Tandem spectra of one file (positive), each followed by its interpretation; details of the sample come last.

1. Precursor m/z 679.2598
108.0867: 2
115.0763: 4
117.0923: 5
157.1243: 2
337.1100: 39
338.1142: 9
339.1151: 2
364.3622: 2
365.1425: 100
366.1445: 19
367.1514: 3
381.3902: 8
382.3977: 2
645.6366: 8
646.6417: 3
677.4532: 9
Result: Tentative formulas, best first: C33H43O15+, score 0.42. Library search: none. It comes off at 548 s.

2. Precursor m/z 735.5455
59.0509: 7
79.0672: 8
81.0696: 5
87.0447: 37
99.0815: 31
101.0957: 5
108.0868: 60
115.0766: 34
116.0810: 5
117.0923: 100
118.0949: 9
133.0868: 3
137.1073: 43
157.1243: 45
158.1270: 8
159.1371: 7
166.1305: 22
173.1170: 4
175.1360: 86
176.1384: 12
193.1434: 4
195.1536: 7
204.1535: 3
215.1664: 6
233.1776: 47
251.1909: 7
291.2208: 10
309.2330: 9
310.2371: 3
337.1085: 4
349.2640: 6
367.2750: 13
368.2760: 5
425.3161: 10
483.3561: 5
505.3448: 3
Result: Ion formula probably C42H76N2O6P+. A better scan would help confirm this. It comes off at 562 s.
Fragment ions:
- 159.1371: C9H19O2+
- 157.1243: C9H17O2+
- 137.1073: C8H13N2+
- 117.0923: C6H13O2+
- 115.0766: C6H11O2+
- 101.0957: C6H13O+
- 99.0815: C6H11O+
- 87.0447: C4H7O2+
- 81.0696: C6H9+
- 59.0509: C3H7O+

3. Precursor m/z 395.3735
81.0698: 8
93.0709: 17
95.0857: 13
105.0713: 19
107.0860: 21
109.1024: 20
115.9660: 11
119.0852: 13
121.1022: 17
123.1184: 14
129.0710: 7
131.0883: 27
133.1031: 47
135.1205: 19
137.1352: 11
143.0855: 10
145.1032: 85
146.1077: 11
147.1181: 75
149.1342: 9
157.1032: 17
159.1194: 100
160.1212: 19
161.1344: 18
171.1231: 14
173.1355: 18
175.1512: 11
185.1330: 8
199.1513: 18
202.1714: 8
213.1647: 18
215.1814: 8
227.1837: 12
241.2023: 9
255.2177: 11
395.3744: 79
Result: Fragments with one fitting formula: 149.1342 C11H17+, 123.1184 C9H15+, 121.1022 C9H13+, 109.1024 C8H13+, 93.0709 C7H9+. Formula: undetermined. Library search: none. It comes off at 554 s.

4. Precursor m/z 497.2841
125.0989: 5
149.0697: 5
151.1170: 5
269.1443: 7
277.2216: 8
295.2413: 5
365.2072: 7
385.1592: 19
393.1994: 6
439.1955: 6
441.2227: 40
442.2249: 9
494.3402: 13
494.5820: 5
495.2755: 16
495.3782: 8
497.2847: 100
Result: Ion formula C28H43NaO4P+; adduct and structure open. This ion alone may not settle the call. It comes off at 490 s.

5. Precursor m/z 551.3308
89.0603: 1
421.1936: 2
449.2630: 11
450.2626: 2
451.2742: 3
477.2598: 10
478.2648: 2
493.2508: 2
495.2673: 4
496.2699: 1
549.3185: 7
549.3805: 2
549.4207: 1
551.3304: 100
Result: Ion formula probably C33H44FN2O4+. A better scan would help confirm this. It comes off at 505 s.
Fragment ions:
- 551.3304: C33H44FN2O4+ (precursor)
- 495.2673: C29H36FN2O4+ loss of C4H8
- 493.2508: C29H34FN2O4+ loss of C4H10
- 477.2598: C29H34FN2O3+ loss of C4H10O
- 421.1936: C25H26FN2O3+
Ranked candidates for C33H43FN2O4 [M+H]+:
- Cc1nc2c(cc(C3CCC(C)(C)CC3)n2C)c(-c2cc(F)c3c(c2C)CCCO3)c1C(OC(C)(C)C)C(=O)O: 0.27
- other: 0.73

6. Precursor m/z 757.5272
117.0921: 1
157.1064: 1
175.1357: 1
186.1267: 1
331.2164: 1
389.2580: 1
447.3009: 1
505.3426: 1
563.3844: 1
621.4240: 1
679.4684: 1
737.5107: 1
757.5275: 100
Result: Ion formula probably C42H75N2NaO6P+. This ion alone may not settle the call. It comes off at 562 s.
Fragment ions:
- 757.5275: C42H75N2NaO6P+ (precursor)
- 117.0921: C6H13O2+

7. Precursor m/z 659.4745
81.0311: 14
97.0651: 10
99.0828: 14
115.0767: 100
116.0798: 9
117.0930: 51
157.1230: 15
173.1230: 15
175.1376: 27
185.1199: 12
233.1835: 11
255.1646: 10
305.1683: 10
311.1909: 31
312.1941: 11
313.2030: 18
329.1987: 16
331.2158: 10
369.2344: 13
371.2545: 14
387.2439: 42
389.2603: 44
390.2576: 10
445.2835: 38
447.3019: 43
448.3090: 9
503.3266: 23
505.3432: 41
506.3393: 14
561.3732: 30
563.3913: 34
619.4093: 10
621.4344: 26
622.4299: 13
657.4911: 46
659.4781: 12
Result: Ion formula probably C34H68NaO10+. This ion alone may not settle the call. It comes off at 533 s.

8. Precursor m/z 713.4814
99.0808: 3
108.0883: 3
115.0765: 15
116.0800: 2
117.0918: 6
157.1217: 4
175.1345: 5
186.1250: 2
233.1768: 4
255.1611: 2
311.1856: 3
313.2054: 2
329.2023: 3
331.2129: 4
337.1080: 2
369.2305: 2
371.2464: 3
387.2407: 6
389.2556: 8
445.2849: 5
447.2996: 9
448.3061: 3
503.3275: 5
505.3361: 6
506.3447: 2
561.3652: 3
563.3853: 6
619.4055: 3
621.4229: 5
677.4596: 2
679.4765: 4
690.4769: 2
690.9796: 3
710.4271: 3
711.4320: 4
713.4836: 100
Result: Losses from the precursor: 2 H2O to 677.4596. Tentative formulas, best first: C39H69O11+, score 0.12. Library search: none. It comes off at 559 s.

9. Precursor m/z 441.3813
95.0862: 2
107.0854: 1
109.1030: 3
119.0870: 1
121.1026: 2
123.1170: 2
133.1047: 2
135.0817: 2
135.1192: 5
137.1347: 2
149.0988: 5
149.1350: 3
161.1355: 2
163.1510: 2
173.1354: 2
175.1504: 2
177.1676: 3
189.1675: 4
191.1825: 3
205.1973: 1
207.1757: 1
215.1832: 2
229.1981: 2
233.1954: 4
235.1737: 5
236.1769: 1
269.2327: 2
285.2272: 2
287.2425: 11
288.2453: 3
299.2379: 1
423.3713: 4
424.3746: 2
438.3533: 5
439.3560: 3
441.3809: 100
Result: Losses from the precursor: H2O to 423.3713. Fragments with one fitting formula: 121.1026 C9H13+, 109.1030 C8H13+, 95.0862 C7H11+. Formula: undetermined. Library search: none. It comes off at 534 s.

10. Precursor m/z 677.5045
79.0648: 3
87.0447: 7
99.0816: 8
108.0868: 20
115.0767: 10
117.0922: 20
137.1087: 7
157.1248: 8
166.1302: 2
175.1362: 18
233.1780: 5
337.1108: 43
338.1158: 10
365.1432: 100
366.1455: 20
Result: Ion formula probably C37H70N2NaO7+. A better scan would help confirm this. It comes off at 541 s.

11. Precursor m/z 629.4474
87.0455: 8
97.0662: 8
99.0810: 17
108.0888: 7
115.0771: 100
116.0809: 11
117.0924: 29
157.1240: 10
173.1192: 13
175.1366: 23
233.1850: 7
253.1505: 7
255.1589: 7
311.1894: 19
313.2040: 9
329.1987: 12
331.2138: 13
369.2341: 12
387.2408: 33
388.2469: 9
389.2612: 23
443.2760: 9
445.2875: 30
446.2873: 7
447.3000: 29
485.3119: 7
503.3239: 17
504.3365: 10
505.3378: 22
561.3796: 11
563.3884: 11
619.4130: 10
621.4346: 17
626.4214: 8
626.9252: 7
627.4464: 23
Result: Ion formula probably C36H62NaO7+. A better scan would help confirm this. It comes off at 521 s.
Fragment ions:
- 563.3884: C31H56NaO7+ loss of C5H6
- 443.2760: C25H40NaO5+
- 387.2408: C20H35O7+
- 331.2138: C17H31O6+
- 329.1987: C17H29O6+
- 313.2040: C17H29O5+
- 311.1894: C17H27O5+
- 173.1192: C9H17O3+
- 157.1240: C9H17O2+
- 117.0924: C6H13O2+
- 115.0771: C6H11O2+
- 99.0810: C6H11O+
- 97.0662: C6H9O+
- 87.0455: C4H7O2+

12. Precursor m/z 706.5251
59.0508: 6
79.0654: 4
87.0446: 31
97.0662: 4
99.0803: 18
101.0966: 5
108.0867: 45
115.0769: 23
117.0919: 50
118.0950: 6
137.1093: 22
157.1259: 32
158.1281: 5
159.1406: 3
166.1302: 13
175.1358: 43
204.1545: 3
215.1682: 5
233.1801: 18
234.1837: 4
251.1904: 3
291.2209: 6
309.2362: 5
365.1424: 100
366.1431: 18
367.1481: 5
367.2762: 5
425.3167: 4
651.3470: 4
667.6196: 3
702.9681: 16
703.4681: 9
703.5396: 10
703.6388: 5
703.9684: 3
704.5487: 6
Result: Ion formula probably C41H73NO6P+. This ion alone may not settle the call. It comes off at 551 s.

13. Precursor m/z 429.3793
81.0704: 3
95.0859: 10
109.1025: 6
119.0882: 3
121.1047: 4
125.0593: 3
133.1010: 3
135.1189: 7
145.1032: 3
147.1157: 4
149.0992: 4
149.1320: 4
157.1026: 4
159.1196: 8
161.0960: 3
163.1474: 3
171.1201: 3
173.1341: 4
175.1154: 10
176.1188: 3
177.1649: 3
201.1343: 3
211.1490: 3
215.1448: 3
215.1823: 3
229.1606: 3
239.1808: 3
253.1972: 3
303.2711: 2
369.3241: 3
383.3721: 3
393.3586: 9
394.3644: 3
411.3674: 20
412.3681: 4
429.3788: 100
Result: C29H49O2+; most likely C29H48O2 as [M+H]+. No structure assigned. Likely class: Steroids and steroid derivatives. It comes off at 564 s.
Fragment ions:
- 411.3674: C29H47O+ loss of H2O
- 383.3721: C28H47+ loss of CH2O2
- 303.2711: C21H35O+
- 229.1606: C16H21O+
- 215.1823: C16H23+
- 215.1448: C15H19O+
- 211.1490: C16H19+
- 177.1649: C13H21+
- 173.1341: C13H17+
- 163.1474: C12H19+
- 161.0960: C11H13O+
- 157.1026: C12H13+
- 149.1320: C11H17+
- 147.1157: C11H15+
- 145.1032: C11H13+
- 135.1189: C10H15+
- 133.1010: C10H13+
- 125.0593: C7H9O2+
- 109.1025: C8H13+
- 95.0859: C7H11+
- 81.0704: C6H9+
Ranked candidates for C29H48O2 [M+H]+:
- CCC(CCC(C)C1CCC2C3C(=O)C=C4CC(O)CCC4(C)C3CCC12C)C(C)C: 0.23
- 6alpha-hydroxystigmast-4-en-3-one, CCC(CCC(C)C1CCC2C3CC(O)C4=CC(=O)CCC4(C)C3CCC12C)C(C)C: 0.10
- CCC(CCC(C)C1CCC2C3C(C=O)=C4CC(O)CCC4(C)C3CCC12C)C(C)C: 0.05
- other: 0.62

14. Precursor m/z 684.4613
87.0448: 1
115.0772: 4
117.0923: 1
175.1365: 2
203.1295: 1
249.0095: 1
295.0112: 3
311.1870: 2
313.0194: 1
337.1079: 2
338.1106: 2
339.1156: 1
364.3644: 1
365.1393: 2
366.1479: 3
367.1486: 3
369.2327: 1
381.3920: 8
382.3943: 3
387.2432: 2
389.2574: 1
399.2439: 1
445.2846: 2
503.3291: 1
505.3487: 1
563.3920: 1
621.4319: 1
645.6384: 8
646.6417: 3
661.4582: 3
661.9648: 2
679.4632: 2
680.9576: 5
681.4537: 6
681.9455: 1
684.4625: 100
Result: Fragments with one fitting formula: 115.0772 C6H11O2+, 87.0448 C4H7O2+. Formula: undetermined. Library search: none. It comes off at 550 s.

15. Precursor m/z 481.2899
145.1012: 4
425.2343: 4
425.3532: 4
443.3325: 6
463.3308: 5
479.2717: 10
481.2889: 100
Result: Ion formula probably C32H37N2O2+. A better scan would help confirm this. It comes off at 494 s.

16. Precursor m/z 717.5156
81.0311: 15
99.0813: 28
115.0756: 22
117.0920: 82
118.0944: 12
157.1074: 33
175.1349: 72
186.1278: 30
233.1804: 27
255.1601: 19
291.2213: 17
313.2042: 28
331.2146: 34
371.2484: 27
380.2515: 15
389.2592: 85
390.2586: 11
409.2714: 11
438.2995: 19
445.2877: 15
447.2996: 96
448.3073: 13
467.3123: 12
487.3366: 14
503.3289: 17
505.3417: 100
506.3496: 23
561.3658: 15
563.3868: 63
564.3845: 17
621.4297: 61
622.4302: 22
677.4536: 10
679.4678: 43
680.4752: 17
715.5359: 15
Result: Tentative formulas, best first: C40H69N4O7+, score 0.08. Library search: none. It comes off at 549 s.

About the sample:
Source: Homo sapiens
Instrument: maXis
Preparation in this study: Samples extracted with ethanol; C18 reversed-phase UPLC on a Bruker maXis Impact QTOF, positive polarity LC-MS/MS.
Method: C18 RP-UPLC maXis Impact positive mode
Clinical group: healthy late preterm infant
Material: skin swab
MassIVE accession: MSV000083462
